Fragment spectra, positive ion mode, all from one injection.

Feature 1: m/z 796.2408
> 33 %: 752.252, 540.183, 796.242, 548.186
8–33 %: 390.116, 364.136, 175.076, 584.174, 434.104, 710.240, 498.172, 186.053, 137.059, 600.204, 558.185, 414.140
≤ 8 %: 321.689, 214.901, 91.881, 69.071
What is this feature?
Ion formula probably C37H43NNaO17+. This ion alone may not settle the call. (p = 0.71). Retention time: 5.2 min.
Peak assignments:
69.071: C5H9+
137.059: C8H9O2+
175.076: C11H11O2+
186.053: C9H9NNaO2+
364.136: C16H23NNaO7+
390.116: C17H21NNaO8+
414.140: C18H24NO10+
434.104: C18H21NNaO10+
498.172: C24H29NNaO9+
540.183: C26H31NNaO10+
548.186: C25H33NaO12+•
600.204: C28H35NNaO12+
752.252: C36H43NNaO15+ loss of CO2
796.242: precursor

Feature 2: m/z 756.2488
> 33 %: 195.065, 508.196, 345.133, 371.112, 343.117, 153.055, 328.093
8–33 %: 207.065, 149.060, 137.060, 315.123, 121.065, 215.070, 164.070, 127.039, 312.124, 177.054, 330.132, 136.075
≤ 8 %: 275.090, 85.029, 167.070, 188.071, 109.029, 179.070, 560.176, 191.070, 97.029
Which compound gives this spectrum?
C37H42NO16+; most likely C37H41NO16 as [M+H]+. No structure assigned. (p = 0.76). Retention time: 5.2 min.
Peak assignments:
85.029: C4H5O2+
97.029: C5H5O2+
109.029: C6H5O2+
121.065: C8H9O+
127.039: C6H7O3+
136.075: C8H10NO+
137.060: C8H9O2+
149.060: C9H9O2+
153.055: C8H9O3+
164.070: C9H10NO2+
167.070: C9H11O3+
177.054: C10H9O3+
179.070: C10H11O3+
188.071: C11H10NO2+
191.070: C11H11O3+
195.065: C10H11O4+
207.065: C11H11O4+
215.070: C13H11O3+
312.124: C18H18NO4+
315.123: C18H19O5+
328.093: C18H16O6+•
343.117: C19H19O6+
345.133: C19H21O6+
371.112: C20H19O7+
508.196: C28H30NO8+
560.176: C27H30NO12+

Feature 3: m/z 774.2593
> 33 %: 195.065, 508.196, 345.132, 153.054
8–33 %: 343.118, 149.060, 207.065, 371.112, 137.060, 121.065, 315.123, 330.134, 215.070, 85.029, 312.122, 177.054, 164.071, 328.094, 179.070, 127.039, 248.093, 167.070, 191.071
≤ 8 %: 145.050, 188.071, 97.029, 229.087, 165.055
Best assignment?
Ion formula probably C37H44NO17+. A better scan would help confirm this. (p = 0.72). Retention time: 5.2 min.
Peak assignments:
85.029: C4H5O2+
97.029: C5H5O2+
121.065: C8H9O+
127.039: C6H7O3+
137.060: C8H9O2+
145.050: C6H9O4+
149.060: C9H9O2+
153.054: C8H9O3+
164.071: C9H10NO2+
165.055: C9H9O3+
167.070: C9H11O3+
177.054: C10H9O3+
179.070: C10H11O3+
188.071: C11H10NO2+
191.071: C11H11O3+
195.065: C10H11O4+
207.065: C11H11O4+
215.070: C13H11O3+
229.087: C14H13O3+
248.093: C13H14NO4+
312.122: C18H18NO4+
315.123: C18H19O5+
330.134: C18H20NO5+
343.118: C19H19O6+
345.132: C19H21O6+
371.112: C20H19O7+
508.196: C28H30NO8+

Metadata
Species named by the depositors: Viridiplantae
Acquired on: Orbitrap Fusion
Setting: botanical garden, adult live plants
Data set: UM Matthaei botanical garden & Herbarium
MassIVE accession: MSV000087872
